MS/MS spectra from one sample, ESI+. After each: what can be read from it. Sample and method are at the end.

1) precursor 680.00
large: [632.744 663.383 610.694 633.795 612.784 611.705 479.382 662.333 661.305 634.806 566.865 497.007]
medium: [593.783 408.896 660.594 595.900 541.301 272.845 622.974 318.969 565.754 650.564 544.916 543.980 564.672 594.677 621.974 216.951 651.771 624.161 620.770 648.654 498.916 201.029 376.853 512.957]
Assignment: Reads as inorganic or metal-containing ion. tR 43.5 min.

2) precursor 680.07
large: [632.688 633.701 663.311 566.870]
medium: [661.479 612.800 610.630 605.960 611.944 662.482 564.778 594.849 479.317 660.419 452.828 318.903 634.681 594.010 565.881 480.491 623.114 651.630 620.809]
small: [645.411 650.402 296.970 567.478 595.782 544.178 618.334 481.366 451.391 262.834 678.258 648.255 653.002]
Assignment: Reads as inorganic or metal-containing ion. tR 43.8 min.

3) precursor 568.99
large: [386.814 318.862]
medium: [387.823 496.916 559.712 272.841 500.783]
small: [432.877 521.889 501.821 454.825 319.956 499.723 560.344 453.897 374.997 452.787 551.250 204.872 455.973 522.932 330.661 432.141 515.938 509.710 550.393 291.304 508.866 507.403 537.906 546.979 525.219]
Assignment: Reads as inorganic or metal-containing ion. tR 43.4 min.

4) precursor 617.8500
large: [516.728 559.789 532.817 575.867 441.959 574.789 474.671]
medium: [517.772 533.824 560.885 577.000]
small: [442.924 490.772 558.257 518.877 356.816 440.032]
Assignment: Reads as inorganic or metal-containing ion. tR 15.3 min.

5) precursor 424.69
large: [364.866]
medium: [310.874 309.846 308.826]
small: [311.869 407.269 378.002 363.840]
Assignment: Reads as inorganic or metal-containing ion. tR 44.2 min.

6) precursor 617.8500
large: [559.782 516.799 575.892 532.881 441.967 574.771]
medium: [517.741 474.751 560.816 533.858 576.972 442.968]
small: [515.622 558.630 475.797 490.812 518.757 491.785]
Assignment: Reads as inorganic or metal-containing ion. tR 16.2 min.

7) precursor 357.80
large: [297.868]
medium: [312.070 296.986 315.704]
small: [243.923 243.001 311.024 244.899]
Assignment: Reads as inorganic or metal-containing ion. tR 44.0 min.

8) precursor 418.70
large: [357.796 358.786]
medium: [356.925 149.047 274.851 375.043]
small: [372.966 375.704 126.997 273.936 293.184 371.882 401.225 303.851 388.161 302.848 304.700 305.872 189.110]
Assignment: Reads as inorganic or metal-containing ion. tR 44.0 min.

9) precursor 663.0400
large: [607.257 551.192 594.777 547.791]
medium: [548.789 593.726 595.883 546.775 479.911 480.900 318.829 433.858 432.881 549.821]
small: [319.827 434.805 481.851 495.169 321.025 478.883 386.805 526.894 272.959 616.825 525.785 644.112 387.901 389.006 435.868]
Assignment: Reads as inorganic or metal-containing ion. tR 43.7 min.

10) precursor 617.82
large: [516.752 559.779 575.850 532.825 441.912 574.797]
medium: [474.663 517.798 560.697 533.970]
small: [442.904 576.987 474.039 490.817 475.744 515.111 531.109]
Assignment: Reads as inorganic or metal-containing ion. tR 15.2 min.

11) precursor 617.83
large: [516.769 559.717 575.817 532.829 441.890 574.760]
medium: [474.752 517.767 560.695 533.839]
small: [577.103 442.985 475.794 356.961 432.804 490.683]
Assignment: Reads as inorganic or metal-containing ion. tR 15.4 min.

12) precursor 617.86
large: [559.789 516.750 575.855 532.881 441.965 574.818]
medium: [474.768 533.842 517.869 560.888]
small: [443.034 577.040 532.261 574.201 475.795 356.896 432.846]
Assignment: Reads as inorganic or metal-containing ion. tR 15.6 min.

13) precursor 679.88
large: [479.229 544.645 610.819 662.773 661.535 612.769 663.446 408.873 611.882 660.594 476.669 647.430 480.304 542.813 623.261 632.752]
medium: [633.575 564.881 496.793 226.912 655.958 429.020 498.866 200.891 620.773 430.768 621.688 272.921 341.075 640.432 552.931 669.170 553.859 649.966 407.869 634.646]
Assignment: Reads as inorganic or metal-containing ion. tR 43.3 min.

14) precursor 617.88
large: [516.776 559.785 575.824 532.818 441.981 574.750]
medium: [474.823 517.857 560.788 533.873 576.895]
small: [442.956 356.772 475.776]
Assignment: Reads as inorganic or metal-containing ion. tR 16.3 min.

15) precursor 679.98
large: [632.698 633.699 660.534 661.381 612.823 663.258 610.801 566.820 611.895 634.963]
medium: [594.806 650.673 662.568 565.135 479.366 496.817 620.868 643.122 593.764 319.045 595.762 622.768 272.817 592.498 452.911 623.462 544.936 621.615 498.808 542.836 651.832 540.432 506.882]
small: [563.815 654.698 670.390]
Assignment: Reads as inorganic or metal-containing ion. tR 44.1 min.

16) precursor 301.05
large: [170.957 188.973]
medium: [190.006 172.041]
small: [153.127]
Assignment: Reads as inorganic or metal-containing ion. tR 46.2 min.

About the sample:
Organism or sample type: Ostreococcus marinus
Mass spectrometer: LTQ XL
Preparation in this study: Total lipid extracts of phytoplankton cultures analysed by LC-MS on an LTQ XL in positive ion mode.
Sample metadata: method: LTQ XL, positive mode; extract: total lipid extract
Title: Eukaryotic marine phytoplankton cultures total lipid extracts positive mode
